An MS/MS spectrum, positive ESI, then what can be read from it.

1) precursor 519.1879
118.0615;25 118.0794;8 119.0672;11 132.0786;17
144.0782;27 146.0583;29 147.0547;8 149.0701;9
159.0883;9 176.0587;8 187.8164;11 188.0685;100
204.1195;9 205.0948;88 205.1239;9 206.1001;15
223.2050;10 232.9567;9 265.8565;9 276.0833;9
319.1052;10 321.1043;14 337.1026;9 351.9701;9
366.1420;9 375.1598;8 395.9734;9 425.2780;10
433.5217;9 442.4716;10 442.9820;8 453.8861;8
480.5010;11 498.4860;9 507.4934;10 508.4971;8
C27H27N4O7+; most likely C27H26N4O7 as [M+H]+. No structure assigned. tR 58 s.
Candidates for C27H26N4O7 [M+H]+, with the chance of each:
O=C(CNC(=O)c1c(O)c2ccccc2n(OCC2CC2)c1=O)NC(Cc1c[nH]c2ccccc12)C(=O)O (in silico) (13%)
not listed (87%)
Peak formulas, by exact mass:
118.0615 C3H8N3O2+
132.0786 C9H10N+
144.0782 C10H10N+
146.0583 C9H8NO+
147.0547 C8H7N2O+
149.0701 C8H9N2O+
188.0685 C11H10NO2+
205.0948 C11H13N2O2+
366.1420 C20H20N3O4+ (C7H7NO3 lost)

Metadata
Source: Homo sapiens
Instrument: maXis
Material: skin swab
Study: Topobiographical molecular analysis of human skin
